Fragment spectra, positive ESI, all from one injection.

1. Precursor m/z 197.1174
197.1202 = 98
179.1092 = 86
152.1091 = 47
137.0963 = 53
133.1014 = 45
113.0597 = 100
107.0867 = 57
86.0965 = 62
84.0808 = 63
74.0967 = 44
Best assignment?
Precursor loses C2H4O2 to 137.0963, CH2O2 + H2O to 133.1014. By mass alone: 133.1014 C10H13+, 107.0867 C8H11+, 86.0965 C5H12N+, 74.0967 C4H12N+. Eluted at 2.6 min.

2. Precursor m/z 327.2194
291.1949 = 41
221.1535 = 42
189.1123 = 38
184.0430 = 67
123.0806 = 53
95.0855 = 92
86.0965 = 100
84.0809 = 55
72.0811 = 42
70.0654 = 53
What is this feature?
By mass alone: 95.0855 C7H11+, 86.0965 C5H12N+, 84.0809 C5H10N+, 72.0811 C4H10N+, 70.0654 C4H8N+. Eluted at 2.6 min.

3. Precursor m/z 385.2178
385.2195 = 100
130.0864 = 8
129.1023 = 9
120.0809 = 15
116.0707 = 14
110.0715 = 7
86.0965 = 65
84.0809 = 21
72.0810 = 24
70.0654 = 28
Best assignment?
By mass alone: 120.0809 C8H10N+, 116.0707 C5H10NO2+, 86.0965 C5H12N+, 84.0809 C5H10N+, 72.0810 C4H10N+, 70.0654 C4H8N+. Eluted at 2.6 min.

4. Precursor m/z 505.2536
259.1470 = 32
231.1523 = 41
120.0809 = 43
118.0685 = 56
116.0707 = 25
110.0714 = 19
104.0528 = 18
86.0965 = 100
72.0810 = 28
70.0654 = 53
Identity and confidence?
By mass alone: 120.0809 C8H10N+, 116.0707 C5H10NO2+, 86.0965 C5H12N+, 72.0810 C4H10N+, 70.0654 C4H8N+. Eluted at 2.6 min.

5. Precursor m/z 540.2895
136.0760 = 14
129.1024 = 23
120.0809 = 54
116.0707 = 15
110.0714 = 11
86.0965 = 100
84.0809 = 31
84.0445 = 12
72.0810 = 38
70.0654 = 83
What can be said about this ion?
By mass alone: 120.0809 C8H10N+, 116.0707 C5H10NO2+, 86.0965 C5H12N+, 84.0809 C5H10N+, 84.0445 C4H6NO+, 72.0810 C4H10N+, 70.0654 C4H8N+. Eluted at 2.6 min.

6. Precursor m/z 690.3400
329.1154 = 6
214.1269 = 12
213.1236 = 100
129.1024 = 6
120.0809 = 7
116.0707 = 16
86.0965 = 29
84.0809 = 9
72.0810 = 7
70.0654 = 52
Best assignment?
By mass alone: 120.0809 C8H10N+, 116.0707 C5H10NO2+, 86.0965 C5H12N+, 84.0809 C5H10N+, 72.0810 C4H10N+, 70.0654 C4H8N+. Eluted at 2.6 min.

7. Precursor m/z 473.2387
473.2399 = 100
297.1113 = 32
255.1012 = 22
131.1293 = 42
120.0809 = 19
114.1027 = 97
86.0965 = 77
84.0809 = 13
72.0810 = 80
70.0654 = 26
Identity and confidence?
Ion C24H33N4O6+, likely [M+H]+ of C24H32N4O6; structure open. A better scan would help confirm this. (p = 0.86). Eluted at 2.7 min.
Annotated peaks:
473.2399: C24H33N4O6+ precursor
297.1113: C18H17O4+
255.1012: C16H15O3+
131.1293: C5H15N4+
120.0809: C8H10N+
114.1027: C5H12N3+
86.0965: C5H12N+
84.0809: C5H10N+
72.0810: C4H10N+
70.0654: C4H8N+

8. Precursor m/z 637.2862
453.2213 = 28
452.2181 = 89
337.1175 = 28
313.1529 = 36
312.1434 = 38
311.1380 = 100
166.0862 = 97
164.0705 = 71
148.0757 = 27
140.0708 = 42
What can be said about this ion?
Tentative composition C33H41N4O9+. (p = 0.74). Eluted at 2.7 min.
Annotated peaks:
452.2181: C25H30N3O5+
337.1175: C19H17N2O4+
311.1380: C18H19N2O3+
166.0862: C9H12NO2+
164.0705: C9H10NO2+
148.0757: C9H10NO+
140.0708: C7H10NO2+

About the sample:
Organism or sample type: Mus musculus
Mass spectrometer: Q Exactive
Study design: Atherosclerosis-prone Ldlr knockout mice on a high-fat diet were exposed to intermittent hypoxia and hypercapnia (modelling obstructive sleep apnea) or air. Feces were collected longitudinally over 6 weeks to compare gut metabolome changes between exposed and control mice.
Medium: high-fat diet
Time: age 10 weeks
Method: RPLC positive mode Q Exactive
Health: obstructive sleep apnea model
Material: feces
Treatment: intermittent hypoxia and hypercapnia
Genotype: Ldlr knockout
Project: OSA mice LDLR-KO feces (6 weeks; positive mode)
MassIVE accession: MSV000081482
